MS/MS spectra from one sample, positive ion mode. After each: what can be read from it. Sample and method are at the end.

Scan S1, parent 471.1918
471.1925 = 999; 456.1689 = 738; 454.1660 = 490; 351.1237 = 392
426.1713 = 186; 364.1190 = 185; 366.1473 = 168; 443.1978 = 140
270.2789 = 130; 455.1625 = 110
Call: Ion formula probably C29H23N6O+. Estimated probability 0.53. It comes off at 20.7 min.
Peaks:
m/z 351.1237 C22H15N4O+
m/z 364.1190 C22H14N5O+
m/z 366.1473 C23H18N4O+•
m/z 426.1713 C28H20N5+
m/z 443.1978 C28H23N6+
m/z 454.1660 C29H20N5O+
m/z 455.1625 C28H19N6O+
m/z 456.1689 C28H20N6O+•
m/z 471.1925 C29H23N6O+ (precursor)

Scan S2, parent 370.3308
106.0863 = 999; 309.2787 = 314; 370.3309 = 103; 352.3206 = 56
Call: Likely the lipid FA 18:1 amide of diethanolamine (C22H43NO3, [M+H]+). Estimated probability 0.73. It comes off at 20.7 min.
Peaks:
m/z 106.0863 C4H12NO2+
m/z 309.2787 C20H37O2+
m/z 352.3206 C22H42NO2+
m/z 370.3309 C22H44NO3+ (precursor)

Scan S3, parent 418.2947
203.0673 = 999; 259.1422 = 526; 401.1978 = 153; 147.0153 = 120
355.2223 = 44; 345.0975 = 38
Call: Ion formula probably C25H40NO4+. This scan alone may not settle the call. Some main peaks are unassigned, so the spectrum may be mixed. It comes off at 20.8 min.

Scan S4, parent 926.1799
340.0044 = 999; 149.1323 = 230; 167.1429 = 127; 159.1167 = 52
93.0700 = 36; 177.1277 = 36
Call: Low-mass fragments fit 167.1429 C11H19O+, 159.1167 C12H15+, 149.1323 C11H17+. It comes off at 20.9 min.

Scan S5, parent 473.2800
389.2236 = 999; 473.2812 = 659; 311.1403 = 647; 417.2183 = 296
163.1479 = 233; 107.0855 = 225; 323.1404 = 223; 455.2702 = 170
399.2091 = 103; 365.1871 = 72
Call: Candidate ion formulas, none certain: C28H42O4P+ 0.52. Top candidate: [M+H]+ of C28H41O4P. If C28H42O4P+: fragments: 455.2702 C28H40O3P+, 417.2183 C24H34O4P+, 399.2091 C24H32O3P+, 389.2236 C23H34O3P+, 365.1871 C20H30O4P+, 323.1404 C17H24O4P+, 311.1403 C16H24O4P+, 163.1479 C12H19+, 107.0855 C8H11+. Precursor loses H2O to 455.2702, C4H8 to 417.2183. It comes off at 21.0 min.

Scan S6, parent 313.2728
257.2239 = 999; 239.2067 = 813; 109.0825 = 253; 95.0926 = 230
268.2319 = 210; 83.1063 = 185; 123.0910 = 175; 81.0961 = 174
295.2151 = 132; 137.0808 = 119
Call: Ion formula C19H37O3+; adduct and structure open. This scan alone may not settle the call. Some main peaks are unassigned, so the spectrum may be mixed. It comes off at 21.7 min.

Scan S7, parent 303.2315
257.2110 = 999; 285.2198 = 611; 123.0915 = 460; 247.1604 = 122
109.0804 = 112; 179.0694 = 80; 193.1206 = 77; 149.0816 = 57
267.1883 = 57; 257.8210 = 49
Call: Ion formula probably C20H31O2+. Some main peaks are unassigned, so the spectrum may be mixed. It comes off at 21.8 min.

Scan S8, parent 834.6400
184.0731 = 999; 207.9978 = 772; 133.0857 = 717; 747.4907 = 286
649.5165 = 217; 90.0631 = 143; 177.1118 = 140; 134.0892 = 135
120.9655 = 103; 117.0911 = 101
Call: Low-mass fragments fit 133.0857 C6H13O3+, 117.0911 C6H13O2+. Commonly read as 133.0857 (polyethylene glycol unit), though other structures fit. It comes off at 22.1 min.

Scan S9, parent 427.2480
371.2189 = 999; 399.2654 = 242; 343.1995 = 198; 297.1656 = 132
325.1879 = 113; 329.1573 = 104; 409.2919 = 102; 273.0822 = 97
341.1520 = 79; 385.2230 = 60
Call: Ion formula C26H35O5+; adduct and structure open. This scan alone may not settle the call. It comes off at 22.2 min.

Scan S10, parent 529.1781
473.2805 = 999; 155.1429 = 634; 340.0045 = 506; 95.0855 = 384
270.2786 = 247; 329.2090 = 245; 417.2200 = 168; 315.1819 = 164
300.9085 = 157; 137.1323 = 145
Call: Low-mass fragments fit 155.1429 C10H19O+, 137.1323 C10H17+, 95.0855 C7H11+. It comes off at 22.2 min.

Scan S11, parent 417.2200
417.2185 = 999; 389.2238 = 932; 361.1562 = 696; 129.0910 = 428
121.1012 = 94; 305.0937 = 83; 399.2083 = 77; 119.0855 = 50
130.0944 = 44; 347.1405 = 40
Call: Candidate ion formulas, none certain: C23H33N2O3S+ 0.47. Low-mass fragments fit 129.0910 C7H13O2+, 121.1012 C9H13+, 119.0855 C9H11+. It comes off at 22.2 min.

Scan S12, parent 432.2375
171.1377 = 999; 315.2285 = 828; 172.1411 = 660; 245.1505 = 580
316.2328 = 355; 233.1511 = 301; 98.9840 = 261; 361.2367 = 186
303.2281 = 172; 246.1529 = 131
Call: Low-mass fragments fit 171.1377 C10H19O2+. It comes off at 22.2 min.

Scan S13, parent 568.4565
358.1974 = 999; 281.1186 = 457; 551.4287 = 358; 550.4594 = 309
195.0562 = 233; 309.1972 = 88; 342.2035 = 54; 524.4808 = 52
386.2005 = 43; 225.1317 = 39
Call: Ion formula probably C33H62NO6+. This scan alone may not settle the call. Some main peaks are unassigned, so the spectrum may be mixed. It comes off at 22.3 min.

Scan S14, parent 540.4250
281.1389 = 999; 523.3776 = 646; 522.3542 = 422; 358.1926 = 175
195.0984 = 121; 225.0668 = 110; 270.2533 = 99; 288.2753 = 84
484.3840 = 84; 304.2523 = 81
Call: Ion formula probably C31H58NO6+. This scan alone may not settle the call. Some main peaks are unassigned, so the spectrum may be mixed. It comes off at 22.4 min.

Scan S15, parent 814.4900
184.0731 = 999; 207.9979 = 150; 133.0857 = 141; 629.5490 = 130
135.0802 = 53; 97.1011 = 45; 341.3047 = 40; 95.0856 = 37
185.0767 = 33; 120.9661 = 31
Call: Low-mass fragments fit 135.0802 C9H11O+, 133.0857 C6H13O3+. It comes off at 22.5 min.

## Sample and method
Organism or sample type: Homo sapiens
Mass spectrometer: LTQ Orbitrap Velos
Preparation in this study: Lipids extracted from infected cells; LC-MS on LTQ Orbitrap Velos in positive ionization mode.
This injection: treatment: icSARS-CoV infection; strain: 2B4; time: 48 h post-infection; material: cells; dose: MOI 5; method: lipidomics, positive ionization, LTQ Orbitrap Velos
Project: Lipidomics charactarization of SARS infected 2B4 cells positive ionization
Keywords: proteomics
